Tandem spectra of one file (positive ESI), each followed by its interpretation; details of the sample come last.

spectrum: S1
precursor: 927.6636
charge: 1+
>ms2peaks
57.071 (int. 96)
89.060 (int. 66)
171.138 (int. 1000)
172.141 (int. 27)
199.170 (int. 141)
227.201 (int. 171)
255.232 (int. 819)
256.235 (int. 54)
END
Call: Ion formula probably C48H95O16+. This ion alone may not settle the call. Confidence 0.72. Retention time: 9.1 min.
Peak formulas, by exact mass: 255.232 C16H31O2+; 227.201 C14H27O2+; 199.170 C12H23O2+; 171.138 C10H19O2+; 89.060 C4H9O2+; 57.071 C4H9+

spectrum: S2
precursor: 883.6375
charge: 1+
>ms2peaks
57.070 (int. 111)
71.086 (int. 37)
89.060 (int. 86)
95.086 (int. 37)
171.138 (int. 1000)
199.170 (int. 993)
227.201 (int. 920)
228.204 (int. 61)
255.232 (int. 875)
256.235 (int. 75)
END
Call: Ion formula probably C46H91O15+. This ion alone may not settle the call. Confidence 0.65. Retention time: 9.2 min.
Peak formulas, by exact mass: 255.232 C16H31O2+; 227.201 C14H27O2+; 199.170 C12H23O2+; 171.138 C10H19O2+; 89.060 C4H9O2+; 57.070 C4H9+

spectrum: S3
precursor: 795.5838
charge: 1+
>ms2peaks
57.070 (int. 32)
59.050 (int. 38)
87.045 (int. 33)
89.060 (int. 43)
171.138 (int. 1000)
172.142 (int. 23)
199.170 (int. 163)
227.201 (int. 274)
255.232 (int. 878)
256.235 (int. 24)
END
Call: Ion formula probably C42H83O13+. Confidence 0.58. Retention time: 9.3 min.
Candidates for C42H82O13 [M+H]+, with the chance of each: CCCCCCCCCCCCCC(=O)OCCOCCOCCOCCOCCOCCOCCOCCOCCOCCOC(=O)CCCCCCC (in silico), p=0.22; not listed, p=0.78
Peak formulas, by exact mass: 255.232 C16H31O2+; 227.201 C14H27O2+; 199.170 C12H23O2+; 171.138 C10H19O2+; 89.060 C4H9O2+

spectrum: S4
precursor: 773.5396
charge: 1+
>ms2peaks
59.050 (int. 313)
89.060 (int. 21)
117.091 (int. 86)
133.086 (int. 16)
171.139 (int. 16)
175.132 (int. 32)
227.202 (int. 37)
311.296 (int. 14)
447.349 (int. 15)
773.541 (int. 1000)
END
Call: Tentatively CCCCCCCCCCCC(=O)OCCOCCOCCOCCOCCOCCOCCOCCOCCOC(=O)CCCCCCCCC or a related isomer (C40H78O12, [M+Na]+). This ion alone may not settle the call. Confidence 0.52. Retention time: 9.3 min.
Peak formulas, by exact mass: 773.541 C40H78NaO12+ precursor; 311.296 C20H39O2+; 227.202 C14H27O2+; 175.132 C9H19O3+; 171.139 C10H19O2+; 117.091 C6H13O2+; 89.060 C4H9O2+; 59.050 C3H7O+

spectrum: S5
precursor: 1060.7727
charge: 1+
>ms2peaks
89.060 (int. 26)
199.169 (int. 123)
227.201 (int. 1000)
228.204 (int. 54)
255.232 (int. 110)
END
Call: Ion C54H110NO18+, likely [M+NH4]+ of C54H106O18; structure open. Confidence 0.75. Retention time: 9.5 min.
Candidates for C54H106O18 [M+NH4]+, with the chance of each: CCCCCCCCCCCC(=O)OCCOCCOCCOCCOCCOCCOCCOCCOCCOCCOCCOCCOCCOCCOCCOC(=O)CCCCCCCCCCC (in silico), p=0.12; CCCCCCCCCCCCCC(=O)OCCOCCOCCOCCOCCOCCOCCOCCOCCOCCOCCOCCOCCOCCOCCOC(=O)CCCCCCCCC (in silico), p=0.05; not listed, p=0.83
Peak formulas, by exact mass: 255.232 C16H31O2+; 227.201 C14H27O2+; 199.169 C12H23O2+

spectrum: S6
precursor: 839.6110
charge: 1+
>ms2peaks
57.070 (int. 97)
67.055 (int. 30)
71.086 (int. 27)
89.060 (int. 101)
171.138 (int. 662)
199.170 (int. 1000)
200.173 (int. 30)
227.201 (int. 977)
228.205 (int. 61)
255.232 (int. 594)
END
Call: Ion formula probably C44H87O14+. This ion alone may not settle the call. Confidence 0.64. Retention time: 9.2 min.
Peak formulas, by exact mass: 255.232 C16H31O2+; 227.201 C14H27O2+; 199.170 C12H23O2+; 171.138 C10H19O2+; 89.060 C4H9O2+; 57.070 C4H9+

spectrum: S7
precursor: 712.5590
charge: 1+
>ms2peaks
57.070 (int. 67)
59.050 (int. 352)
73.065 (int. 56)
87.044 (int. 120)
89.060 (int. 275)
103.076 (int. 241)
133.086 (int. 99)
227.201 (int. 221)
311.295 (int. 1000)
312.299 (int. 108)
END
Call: Tentatively CCCCCCCCCCCCCCCCCC(=O)OCCOCCOCCOCCOCCOCCOCCOCCOCCOC or a related isomer (C37H74O11, [M+NH4]+). Confidence 0.62. Retention time: 9.2 min.
Candidates for C37H74O11 [M+NH4]+, with the chance of each: CCCCCCCCCCCCCCCCCC(=O)OCCOCCOCCOCCOCCOCCOCCOCCOCCOC, p=0.62; not listed, p=0.38
Peak formulas, by exact mass: 311.295 C20H39O2+; 227.201 C14H27O2+; 103.076 C5H11O2+; 87.044 C4H7O2+; 73.065 C4H9O+; 59.050 C3H7O+; 57.070 C4H9+

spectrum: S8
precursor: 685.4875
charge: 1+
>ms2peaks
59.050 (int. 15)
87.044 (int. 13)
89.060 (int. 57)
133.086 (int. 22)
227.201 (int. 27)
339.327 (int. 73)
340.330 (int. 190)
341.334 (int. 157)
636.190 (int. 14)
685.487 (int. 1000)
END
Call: The ion is C36H70NaO10+. This ion alone may not settle the call. Retention time: 9.3 min.

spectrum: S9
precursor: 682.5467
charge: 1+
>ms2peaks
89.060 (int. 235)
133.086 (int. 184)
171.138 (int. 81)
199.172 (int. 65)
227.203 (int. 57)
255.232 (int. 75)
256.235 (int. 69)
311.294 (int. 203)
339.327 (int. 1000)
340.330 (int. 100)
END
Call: Ion C36H76NO10+, likely [M+NH4]+ of C36H72O10; structure open. Confidence 0.80. Retention time: 9.4 min.
Candidates for C36H72O10 [M+NH4]+, with the chance of each: CCCCCCCCCCCCCCCCCCCC(=O)OCCOCCOCCOCCOCCOCCOCCOCCO (in silico), p=0.18; CCCCCCCCC=CCCCCCCCCOCCOCCOCCOCCOCCOCCOCCOCCOCCO, p=0.05; not listed, p=0.77
Peak formulas, by exact mass: 339.327 C22H43O2+; 311.294 C20H39O2+; 255.232 C16H31O2+; 171.138 C10H19O2+

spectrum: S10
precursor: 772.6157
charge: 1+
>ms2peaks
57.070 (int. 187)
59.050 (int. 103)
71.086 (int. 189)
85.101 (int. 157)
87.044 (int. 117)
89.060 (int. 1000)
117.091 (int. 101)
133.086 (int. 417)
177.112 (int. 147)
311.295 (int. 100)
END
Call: Tentatively CCCCCCCCCCCCCCCCCCOCCOCCOCCOCCOCCOCCOCCOCCOCCOCCOCCO or a related isomer (C40H82O12, [M+NH4]+). Confidence 0.57. Retention time: 9.1 min.
Candidates for C40H82O12 [M+NH4]+, with the chance of each: CCCCCCCCCCCCCCCCCCOCCOCCOCCOCCOCCOCCOCCOCCOCCOCCOCCO, p=0.57; not listed, p=0.43
Peak formulas, by exact mass: 311.295 C20H39O2+; 117.091 C6H13O2+; 89.060 C4H9O2+; 87.044 C4H7O2+; 85.101 C6H13+; 71.086 C5H11+; 59.050 C3H7O+; 57.070 C4H9+

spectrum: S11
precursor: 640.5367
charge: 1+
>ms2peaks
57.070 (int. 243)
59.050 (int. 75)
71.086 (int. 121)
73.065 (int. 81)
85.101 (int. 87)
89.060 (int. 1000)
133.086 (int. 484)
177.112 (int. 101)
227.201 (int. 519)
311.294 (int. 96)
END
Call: Tentatively CCCCCCCCCCCCCCCCCCOCCOCCOCCOCCOCCOCCOCCOCCO or a related isomer (C34H70O9, [M+NH4]+). Confidence 0.58. Retention time: 9.2 min.
Candidates for C34H70O9 [M+NH4]+, with the chance of each: CCCCCCCCCCCCCCCCCCOCCOCCOCCOCCOCCOCCOCCOCCO, p=0.58; not listed, p=0.42
Peak formulas, by exact mass: 311.294 C20H39O2+; 227.201 C14H27O2+; 85.101 C6H13+; 73.065 C4H9O+; 71.086 C5H11+; 59.050 C3H7O+; 57.070 C4H9+

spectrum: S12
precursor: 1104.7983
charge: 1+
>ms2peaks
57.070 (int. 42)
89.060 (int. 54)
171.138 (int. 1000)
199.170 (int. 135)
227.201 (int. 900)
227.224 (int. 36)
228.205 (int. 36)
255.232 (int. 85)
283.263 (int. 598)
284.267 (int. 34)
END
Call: Low-mass fragments fit 171.138 C10H19O2+, 89.060 C4H9O2+. Formula: undetermined. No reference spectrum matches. Retention time: 9.4 min.

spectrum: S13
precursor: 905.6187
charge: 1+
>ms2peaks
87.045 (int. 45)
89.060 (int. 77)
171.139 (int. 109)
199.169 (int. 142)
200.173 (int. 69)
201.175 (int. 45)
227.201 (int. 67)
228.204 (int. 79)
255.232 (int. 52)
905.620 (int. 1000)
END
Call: The ion is C46H90NaO15+. This ion alone may not settle the call. Retention time: 9.2 min.

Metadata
Mass spectrometer: Q Exactive
Run type: blank
Method: C18 RP-UHPLC Q Exactive positive
Dataset: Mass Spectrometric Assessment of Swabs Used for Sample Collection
